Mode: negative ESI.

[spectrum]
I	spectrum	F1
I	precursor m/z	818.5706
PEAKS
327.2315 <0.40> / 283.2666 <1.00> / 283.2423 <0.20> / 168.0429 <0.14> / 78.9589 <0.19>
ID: The ion is C47H81NO8P-. Energy setting: 27.5.

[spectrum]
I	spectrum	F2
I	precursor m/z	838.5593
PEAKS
303.2326 <1.00> <C20H31O2-> / 296.9464 <0.07> / 283.2642 <0.93> <C18H35O2-> / 259.2427 <0.13> <C19H31-> / 252.0326 <0.07> / 205.1966 <0.07> <C15H25-> /
204.0104 <0.08> / 152.9959 <0.09> <C3H6O5P-> / 139.0071 <0.11> / 78.9589 <0.14> <O3P->
ID: Tentatively the lipid PS 40:4 (C46H82NO10P, [M-H]-). (p = 0.68). Energy setting: 27.5.

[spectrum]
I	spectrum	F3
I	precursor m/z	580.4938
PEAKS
534.4887 <1.00> <C34H64NO3-> / 280.2638 <0.81> <C18H34NO-> / 98.3326 <0.68> / 54.3185 <0.31>
ID: The ion is C35H66NO5-. (p = 0.99). Energy setting: 27.5.

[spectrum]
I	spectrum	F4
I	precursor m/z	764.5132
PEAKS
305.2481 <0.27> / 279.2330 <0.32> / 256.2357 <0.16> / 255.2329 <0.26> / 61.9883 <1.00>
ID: Best ion formula, uncertain: C43H73NO8P-. The selected precursor is its M+2 isotope peak. (p = 0.64). Energy setting: 27.5.

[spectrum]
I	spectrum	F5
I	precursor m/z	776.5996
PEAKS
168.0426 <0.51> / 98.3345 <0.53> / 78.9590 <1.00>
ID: [M+HCOO]- of SM 36:1;O2, C41H83N2O6P. The selected precursor is its M+1 isotope peak. (p = 0.91). Energy setting: 27.5.

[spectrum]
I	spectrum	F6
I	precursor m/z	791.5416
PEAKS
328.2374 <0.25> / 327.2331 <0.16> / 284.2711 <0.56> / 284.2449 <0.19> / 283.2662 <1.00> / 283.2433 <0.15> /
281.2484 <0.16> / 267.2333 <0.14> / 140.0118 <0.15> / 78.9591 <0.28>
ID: The ion is C45H77NO8P-. Likely class: Glycerophospholipids. The selected precursor is its M+1 isotope peak. (p = 0.98). Energy setting: 27.5.

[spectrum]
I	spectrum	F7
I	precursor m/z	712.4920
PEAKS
277.2170 <1.00> <C18H29O2-> / 255.2329 <0.59> <C16H31O2-> / 98.3342 <0.22>
ID: Ion C39H71NO8P-, likely [M-H]- of C39H72NO8P; structure open. Likely class: Glycerophospholipids. A better scan would help confirm this. (p = 0.90). Energy setting: 27.5.

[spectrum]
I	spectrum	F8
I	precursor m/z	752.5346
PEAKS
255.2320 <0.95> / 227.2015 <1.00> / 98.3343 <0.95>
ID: Tentatively the lipid PC 30:0 (C38H76NO8P, [M+HCOO]-). The selected precursor is its M+2 isotope peak. (p = 0.69). Energy setting: 27.5.

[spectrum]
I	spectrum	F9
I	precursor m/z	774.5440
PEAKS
462.3005 <0.11> / 329.2484 <1.00> <C22H33O2-> / 303.2333 <0.38> <C20H31O2-> / 285.2589 <0.19> <C21H33-> / 101.0242 <0.11> <C4H5O3-> / 89.0245 <0.15> <C3H5O3-> /
78.9590 <0.22> <O3P-> / 71.0138 <0.10> <C3H3O2-> / 59.0137 <0.12> <C2H3O2->
ID: Tentatively the lipid PE O-40:7 (C45H78NO7P, [M-H]-). (p = 0.51). Energy setting: 27.5.

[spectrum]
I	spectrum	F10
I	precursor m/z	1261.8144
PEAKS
303.2329 <0.61> <C20H31O2-> / 290.0884 <0.87> <C11H16NO8-> / 98.3345 <0.74> / 87.0087 <1.00> <C3H3O3->
ID: Best ion formula, uncertain: C65H117N2O21-. Likely class: Sphingolipids. (p = 0.74). Energy setting: 27.5.
Chance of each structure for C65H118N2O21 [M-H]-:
GM3 d18:1/24:1, CCCCCCCCC=CCCCCCCCCCCCCCC(=O)NC(COC1OC(CO)C(OC2OC(CO)C(O)C(OC3(C(=O)O)CC(O)C(NC(C)=O)C(C(O)C(O)CO)O3)C2O)C(O)C1O)C(O)C=CCCCCCCCCCCCCC: 0.34
GM3 d20:1/22:1, CCCCCCCCC=CCCCCCCCCCCCC(=O)NC(COC1OC(CO)C(OC2OC(CO)C(O)C(OC3(C(=O)O)CC(O)C(NC(C)=O)C(C(O)C(O)CO)O3)C2O)C(O)C1O)C(O)C=CCCCCCCCCCCCCCCC: 0.10
none of these: 0.56

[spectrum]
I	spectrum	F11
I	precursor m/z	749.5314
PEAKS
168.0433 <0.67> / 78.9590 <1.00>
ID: [M-H]- of PE O-38:6, C43H76NO7P. The selected precursor is its M+1 isotope peak. (p = 0.93). Energy setting: 27.5.

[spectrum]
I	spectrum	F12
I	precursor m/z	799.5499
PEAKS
305.2484 <1.00> <C20H33O2-> / 283.2641 <0.41> <C18H35O2-> / 279.2325 <0.56> <C18H31O2-> / 98.3352 <0.27>
ID: Ion C44H80O10P-, likely [M-H]- of C44H81O10P; structure open. Likely class: Glycerophospholipids. (p = 0.82). Energy setting: 27.5.

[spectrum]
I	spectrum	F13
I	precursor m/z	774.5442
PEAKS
329.2488 <1.00> <C22H33O2-> / 98.3361 <0.53> / 78.9590 <0.66> <O3P->
ID: Tentatively the lipid PE O-40:7 (C45H78NO7P, [M-H]-). (p = 0.68). Energy setting: 27.5.

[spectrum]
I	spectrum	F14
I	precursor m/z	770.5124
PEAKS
327.2335 <0.74> <C22H31O2-> / 283.2427 <1.00> <C21H31-> / 78.9589 <0.48> <O3P->
ID: Best ion formula, uncertain: C45H73NO7P-. Likely class: Glycerophospholipids. (p = 0.54). Energy setting: 27.5.
Chance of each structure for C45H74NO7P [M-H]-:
CCC=CCC=CCC=CCC=CCC=CCC=CCCC(=O)NCCOP(=O)(O)OCC(O)COC=CCCCCCCC=CCC=CCCCCC: 0.09
none of these: 0.91

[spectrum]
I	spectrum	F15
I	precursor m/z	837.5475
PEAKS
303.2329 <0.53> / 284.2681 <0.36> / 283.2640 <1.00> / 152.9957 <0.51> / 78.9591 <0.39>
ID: Probably PS 40:5, C46H80NO10P, as [M-H]-. The selected precursor is its M+1 isotope peak. (p = 0.87). Energy setting: 27.5.

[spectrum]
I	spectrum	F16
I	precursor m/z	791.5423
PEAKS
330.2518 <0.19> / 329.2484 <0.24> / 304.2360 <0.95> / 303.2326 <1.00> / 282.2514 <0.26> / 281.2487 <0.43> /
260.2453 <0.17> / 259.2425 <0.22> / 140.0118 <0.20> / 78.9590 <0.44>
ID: [M-H]- of PE 40:6, C45H78NO8P. The selected precursor is its M+1 isotope peak. (p = 0.90). Energy setting: 27.5.

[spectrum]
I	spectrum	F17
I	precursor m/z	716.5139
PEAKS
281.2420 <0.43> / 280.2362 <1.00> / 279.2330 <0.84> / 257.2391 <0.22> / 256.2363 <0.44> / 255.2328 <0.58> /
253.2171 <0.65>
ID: Best ion formula, uncertain: C39H73NO8P-. The selected precursor is its M+2 isotope peak. Energy setting: 27.5.

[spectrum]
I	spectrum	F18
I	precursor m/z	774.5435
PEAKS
283.2425 <1.00> <C21H31-> / 98.3345 <0.72>
ID: Ion C45H77NO7P-, likely [M-H]- of C45H78NO7P; structure open. Likely class: Glycerophospholipids. A better scan would help confirm this. (p = 0.83). Energy setting: 27.5.

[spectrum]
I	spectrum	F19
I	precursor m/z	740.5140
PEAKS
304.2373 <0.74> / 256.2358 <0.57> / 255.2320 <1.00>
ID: The ion is C41H73NO8P-. The selected precursor is its M+2 isotope peak. Energy setting: 27.5.

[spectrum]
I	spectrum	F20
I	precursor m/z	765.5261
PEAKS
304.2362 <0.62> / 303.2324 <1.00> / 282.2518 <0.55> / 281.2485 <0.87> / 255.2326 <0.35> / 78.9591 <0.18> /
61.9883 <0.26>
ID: The ion is C43H75NO8P-. Likely class: Glycerophospholipids. The selected precursor is its M+1 isotope peak. (p = 0.98). Energy setting: 27.5.

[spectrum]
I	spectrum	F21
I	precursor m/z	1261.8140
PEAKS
723.5124 <0.54> / 304.2352 <0.58> / 303.2327 <1.00> <C20H31O2-> / 290.0881 <0.73> <C11H16NO8-> / 87.0087 <0.85> <C3H3O3->
ID: Ion C65H117N2O21-, likely [M-H]- of C65H118N2O21; structure open. Likely class: Sphingolipids. (p = 0.82). Energy setting: 27.5.
Chance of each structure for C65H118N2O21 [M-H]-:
GM3 d18:1/24:1, CCCCCCCCC=CCCCCCCCCCCCCCC(=O)NC(COC1OC(CO)C(OC2OC(CO)C(O)C(OC3(C(=O)O)CC(O)C(NC(C)=O)C(C(O)C(O)CO)O3)C2O)C(O)C1O)C(O)C=CCCCCCCCCCCCCC: 0.43
GM3 d20:1/22:1, CCCCCCCCC=CCCCCCCCCCCCC(=O)NC(COC1OC(CO)C(OC2OC(CO)C(O)C(OC3(C(=O)O)CC(O)C(NC(C)=O)C(C(O)C(O)CO)O3)C2O)C(O)C1O)C(O)C=CCCCCCCCCCCCCCCC: 0.08
GM3 d20:0/22:2, CCCCCC=CCC=CCCCCCCCCCCCC(=O)NC(COC1OC(CO)C(OC2OC(CO)C(O)C(OC3(C(=O)O)CC(O)C(NC(C)=O)C(C(O)C(O)CO)O3)C2O)C(O)C1O)C(O)CCCCCCCCCCCCCCCCC: 0.06
CCCCCCCCCC=CCCCCCCCCCCCCC(=O)NC(COC1OC(CO)C(OC2OC(CO)C(O)C(OC3(C(=O)O)CC(O)C(NC(C)=O)C(C(O)C(O)CO)O3)C2O)C(O)C1O)C(O)C=CCCCCCCCCCCCCC: 0.05
none of these: 0.38

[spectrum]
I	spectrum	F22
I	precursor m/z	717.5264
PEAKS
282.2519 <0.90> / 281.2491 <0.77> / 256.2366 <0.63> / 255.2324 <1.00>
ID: Tentatively the lipid PE 34:1 (C39H76NO8P, [M-H]-). The selected precursor is its M+1 isotope peak. (p = 0.51). Energy setting: 27.5.

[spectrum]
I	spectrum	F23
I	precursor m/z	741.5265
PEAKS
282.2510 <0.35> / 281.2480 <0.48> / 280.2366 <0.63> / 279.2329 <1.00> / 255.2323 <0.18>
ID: [M-H]- of PE 36:3, C41H76NO8P. The selected precursor is its M+1 isotope peak. (p = 0.93). Energy setting: 27.5.

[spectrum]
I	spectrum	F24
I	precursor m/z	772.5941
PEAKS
101.0244 <0.68> <C4H5O3-> / 89.0243 <1.00> <C3H5O3-> / 71.0137 <0.58> <C3H3O2->
ID: Best ion formula, uncertain: C43H82NO10-. Likely class: Sphingolipids. (p = 0.90). Energy setting: 27.5.

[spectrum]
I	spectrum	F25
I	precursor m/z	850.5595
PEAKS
401.9856 <0.05> / 380.3283 <0.05> / 327.2328 <0.25> <C22H31O2-> / 283.2435 <0.31> <C21H31-> / 255.2329 <1.00> <C16H31O2-> / 229.1959 <0.06> <C17H25-> /
224.0691 <0.05> <C7H15NO5P-> / 168.0430 <0.07> <C4H11NO4P-> / 122.9217 <0.05> / 78.9590 <0.07> <O3P->
ID: Probably PC 38:6, C46H80NO8P, as [M+HCOO]-. (p = 0.87). Energy setting: 27.5.

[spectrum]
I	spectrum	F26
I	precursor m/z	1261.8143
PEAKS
303.2330 <0.52> <C20H31O2-> / 290.0869 <1.00> / 87.0087 <0.89> <C3H3O3->
ID: Best ion formula, uncertain: C65H117N2O21-. Likely class: Sphingolipids. (p = 0.74). Energy setting: 27.5.
Chance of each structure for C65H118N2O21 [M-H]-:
GM3 d18:1/24:1, CCCCCCCCC=CCCCCCCCCCCCCCC(=O)NC(COC1OC(CO)C(OC2OC(CO)C(O)C(OC3(C(=O)O)CC(O)C(NC(C)=O)C(C(O)C(O)CO)O3)C2O)C(O)C1O)C(O)C=CCCCCCCCCCCCCC: 0.34
GM3 d20:1/22:1, CCCCCCCCC=CCCCCCCCCCCCC(=O)NC(COC1OC(CO)C(OC2OC(CO)C(O)C(OC3(C(=O)O)CC(O)C(NC(C)=O)C(C(O)C(O)CO)O3)C2O)C(O)C1O)C(O)C=CCCCCCCCCCCCCCCC: 0.10
none of these: 0.56

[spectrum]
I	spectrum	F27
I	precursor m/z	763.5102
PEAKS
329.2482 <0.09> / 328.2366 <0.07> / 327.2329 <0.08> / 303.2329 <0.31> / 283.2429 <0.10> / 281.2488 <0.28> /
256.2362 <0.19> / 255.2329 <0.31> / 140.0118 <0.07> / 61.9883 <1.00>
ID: The ion is C43H73NO8P-. Likely class: Glycerophospholipids. The selected precursor is its M+1 isotope peak. (p = 0.96). Energy setting: 27.5.

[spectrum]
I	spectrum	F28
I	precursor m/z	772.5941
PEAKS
119.0348 <0.37> <C4H7O4-> / 113.0243 <0.40> <C5H5O3-> / 101.0245 <0.75> <C4H5O3-> / 89.0244 <1.00> <C3H5O3-> / 71.0138 <0.70> <C3H3O2-> / 59.0138 <0.63> <C2H3O2->
ID: Best ion formula, uncertain: C43H82NO10-. A better scan would help confirm this. (p = 0.88). Energy setting: 27.5.

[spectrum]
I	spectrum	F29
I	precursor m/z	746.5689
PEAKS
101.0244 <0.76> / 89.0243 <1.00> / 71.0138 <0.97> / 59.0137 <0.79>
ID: Probably HexCer 34:1;O2, C40H77NO8, as [M+HCOO]-. The selected precursor is its M+2 isotope peak. (p = 0.73). Energy setting: 27.5.

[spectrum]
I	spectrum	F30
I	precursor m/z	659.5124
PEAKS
140.0117 <0.85> <C2H7NO4P-> / 98.3334 <0.52> / 78.9590 <1.00> <O3P->
ID: Tentatively the lipid PE-Cer 34:1;O2 (C36H73N2O6P, [M-H]-). (p = 0.68). Energy setting: 27.5.
